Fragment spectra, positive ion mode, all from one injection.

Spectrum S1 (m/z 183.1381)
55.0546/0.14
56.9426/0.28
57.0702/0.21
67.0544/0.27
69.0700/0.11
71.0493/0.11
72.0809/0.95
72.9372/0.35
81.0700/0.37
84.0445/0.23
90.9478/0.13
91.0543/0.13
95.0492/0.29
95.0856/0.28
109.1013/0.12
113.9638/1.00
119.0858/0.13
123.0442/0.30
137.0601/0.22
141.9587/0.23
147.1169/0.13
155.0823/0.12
Neutral losses: 2 H2O to 147.1169. Ion C11H19O2+, likely [M+H]+ of C11H18O2; structure open. Some main peaks are unassigned, so the spectrum may be mixed. Eluted at 0.1 min.

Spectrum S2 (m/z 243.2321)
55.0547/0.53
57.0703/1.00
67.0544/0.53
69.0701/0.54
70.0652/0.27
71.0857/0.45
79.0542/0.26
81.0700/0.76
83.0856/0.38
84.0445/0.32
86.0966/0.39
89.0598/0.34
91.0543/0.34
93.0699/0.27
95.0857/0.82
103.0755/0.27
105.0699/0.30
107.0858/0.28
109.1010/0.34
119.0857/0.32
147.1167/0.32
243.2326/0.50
Small ions: 69.0701 C5H9+, 57.0703 C4H9+, 55.0547 C4H7+. Eluted at 0.2 min.

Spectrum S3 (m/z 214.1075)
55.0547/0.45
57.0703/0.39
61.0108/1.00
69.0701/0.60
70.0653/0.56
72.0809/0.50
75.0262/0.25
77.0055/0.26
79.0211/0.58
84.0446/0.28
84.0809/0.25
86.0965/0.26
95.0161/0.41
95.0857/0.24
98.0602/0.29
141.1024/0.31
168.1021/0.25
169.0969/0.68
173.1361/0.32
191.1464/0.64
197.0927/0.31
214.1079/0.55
Neutral losses: CH2O2 to 168.1021. Tentative composition C10H16NO4+. This spectrum alone may not be enough to confirm it. Eluted at 0.2 min.

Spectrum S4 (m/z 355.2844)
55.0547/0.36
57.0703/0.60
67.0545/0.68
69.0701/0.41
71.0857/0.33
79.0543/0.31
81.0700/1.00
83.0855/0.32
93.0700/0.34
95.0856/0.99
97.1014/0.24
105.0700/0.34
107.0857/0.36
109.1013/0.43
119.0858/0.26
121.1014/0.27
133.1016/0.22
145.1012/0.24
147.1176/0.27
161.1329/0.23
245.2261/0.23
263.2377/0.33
Small ions: 95.0856 C7H11+, 81.0700 C6H9+, 67.0545 C5H7+. Eluted at 0.2 min.

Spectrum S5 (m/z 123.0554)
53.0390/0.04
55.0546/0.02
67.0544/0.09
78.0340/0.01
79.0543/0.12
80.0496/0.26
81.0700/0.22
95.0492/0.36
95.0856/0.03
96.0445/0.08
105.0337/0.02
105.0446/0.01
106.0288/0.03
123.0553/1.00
Neutral losses: HCN to 96.0445, HNCO to 80.0496. The ion is C6H7N2O+. Eluted at 0.2 min.

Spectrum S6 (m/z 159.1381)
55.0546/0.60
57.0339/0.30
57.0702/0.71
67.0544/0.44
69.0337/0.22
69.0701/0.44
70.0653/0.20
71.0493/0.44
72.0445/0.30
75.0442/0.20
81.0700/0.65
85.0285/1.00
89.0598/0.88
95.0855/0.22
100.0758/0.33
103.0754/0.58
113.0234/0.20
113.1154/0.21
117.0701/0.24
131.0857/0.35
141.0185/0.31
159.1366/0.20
Neutral losses: C4H8 to 103.0754. Small ions: 89.0598 C4H9O2+, 57.0702 C4H9+, 55.0546 C4H7+. Eluted at 0.2 min.

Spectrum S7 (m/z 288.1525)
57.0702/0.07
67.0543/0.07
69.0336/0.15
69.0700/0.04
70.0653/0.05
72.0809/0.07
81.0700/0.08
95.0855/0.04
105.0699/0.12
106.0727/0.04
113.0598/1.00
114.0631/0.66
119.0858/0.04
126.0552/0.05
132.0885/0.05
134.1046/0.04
[M+H]+ of C14H22O6; best candidate, uncertain: C=C(C)C(=O)OCCOCCOCCOC(=O)C(=C)C. What was isolated is the M+1 isotope of that ion. (p = 0.55). Eluted at 0.2 min.

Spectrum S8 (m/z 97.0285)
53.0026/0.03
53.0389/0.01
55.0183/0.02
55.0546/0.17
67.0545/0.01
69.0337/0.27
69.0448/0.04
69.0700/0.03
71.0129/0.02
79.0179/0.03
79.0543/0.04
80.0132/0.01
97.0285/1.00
Neutral losses: H2O to 79.0179, CO to 69.0337. Ion C5H5O2+, likely [M+H]+ of C5H4O2; structure open. (p = 0.87). Eluted at 0.2 min.
Candidates for C5H4O2 [M+H]+, with the chance of each: 4-Pyrone, O=c1ccocc1 15% | 4-Cyclopentene-1,3-dione, O=C1C=CC(=O)C1 4% | 2-Pyrone, O=c1cccco1 4% | C#CC(=O)C=CO (in silico) 3% | not listed 74%

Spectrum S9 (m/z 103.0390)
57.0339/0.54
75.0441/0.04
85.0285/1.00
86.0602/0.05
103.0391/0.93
Neutral losses: H2O to 85.0285, CH2O2 to 57.0339. Tentative composition C4H7O3+. (p = 0.58). Eluted at 0.2 min.

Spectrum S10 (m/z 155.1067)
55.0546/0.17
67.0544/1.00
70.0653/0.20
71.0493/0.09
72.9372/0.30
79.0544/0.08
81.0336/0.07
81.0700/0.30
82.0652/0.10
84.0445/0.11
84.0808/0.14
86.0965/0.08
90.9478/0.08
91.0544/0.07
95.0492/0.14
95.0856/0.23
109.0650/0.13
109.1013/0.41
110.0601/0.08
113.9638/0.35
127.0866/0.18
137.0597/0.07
Neutral losses: CH2O2 to 109.1013, C2H6O to 109.0650, C2H4O2 to 95.0856. Small ions: 109.1013 C8H13+, 81.0700 C6H9+, 67.0544 C5H7+. Eluted at 0.2 min.

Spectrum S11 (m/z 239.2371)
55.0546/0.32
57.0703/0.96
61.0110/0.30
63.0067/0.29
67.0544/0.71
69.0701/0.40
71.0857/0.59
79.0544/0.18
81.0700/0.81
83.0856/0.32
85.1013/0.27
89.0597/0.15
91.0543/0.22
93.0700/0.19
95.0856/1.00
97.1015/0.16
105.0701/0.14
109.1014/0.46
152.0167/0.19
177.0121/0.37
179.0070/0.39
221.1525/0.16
Small ions: 95.0856 C7H11+, 81.0700 C6H9+, 57.0703 C4H9+. Eluted at 0.2 min.

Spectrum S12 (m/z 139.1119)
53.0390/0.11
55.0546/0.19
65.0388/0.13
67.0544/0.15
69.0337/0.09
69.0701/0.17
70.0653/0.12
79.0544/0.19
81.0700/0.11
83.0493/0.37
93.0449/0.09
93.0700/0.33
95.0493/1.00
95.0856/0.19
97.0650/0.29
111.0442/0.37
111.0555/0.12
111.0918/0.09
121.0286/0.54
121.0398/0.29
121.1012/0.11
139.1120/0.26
Neutral losses: H2O to 121.1012, C3H6 to 97.0650, C2H6O to 93.0700, C4H8 to 83.0493. Small ions: 95.0493 C6H7O+, 93.0700 C7H9+, 83.0493 C5H7O+. Eluted at 0.2 min.

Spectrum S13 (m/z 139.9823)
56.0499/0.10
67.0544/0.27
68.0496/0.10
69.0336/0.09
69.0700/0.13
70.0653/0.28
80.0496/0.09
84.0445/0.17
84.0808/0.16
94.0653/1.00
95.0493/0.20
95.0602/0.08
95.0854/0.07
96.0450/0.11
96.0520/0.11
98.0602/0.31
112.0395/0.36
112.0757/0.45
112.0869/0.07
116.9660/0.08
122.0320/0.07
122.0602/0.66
Likely inorganic or metal-containing ion. A better scan would help confirm this. (p = 0.78). Eluted at 0.2 min.

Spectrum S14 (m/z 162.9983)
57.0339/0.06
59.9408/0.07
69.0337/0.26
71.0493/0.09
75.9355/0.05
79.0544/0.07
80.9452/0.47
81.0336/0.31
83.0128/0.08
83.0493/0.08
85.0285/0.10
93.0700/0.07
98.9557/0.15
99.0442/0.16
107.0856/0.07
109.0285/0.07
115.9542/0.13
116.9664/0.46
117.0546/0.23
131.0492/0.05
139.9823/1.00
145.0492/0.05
Likely inorganic or metal-containing ion. A better scan would help confirm this. (p = 0.78). Eluted at 0.2 min.

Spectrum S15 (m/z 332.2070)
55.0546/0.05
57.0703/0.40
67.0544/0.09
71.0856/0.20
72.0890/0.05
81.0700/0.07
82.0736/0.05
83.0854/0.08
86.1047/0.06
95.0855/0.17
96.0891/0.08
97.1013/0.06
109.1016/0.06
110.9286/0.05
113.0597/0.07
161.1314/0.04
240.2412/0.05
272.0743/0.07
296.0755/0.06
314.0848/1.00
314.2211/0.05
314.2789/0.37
Small ions: 95.0855 C7H11+, 71.0856 C5H11+, 57.0703 C4H9+. Eluted at 0.2 min.

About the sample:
MS platform: Q Exactive
Run type: blank
Method: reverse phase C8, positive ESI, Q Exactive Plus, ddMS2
Project: Mice GIMap Large-Intestine Positive
MassIVE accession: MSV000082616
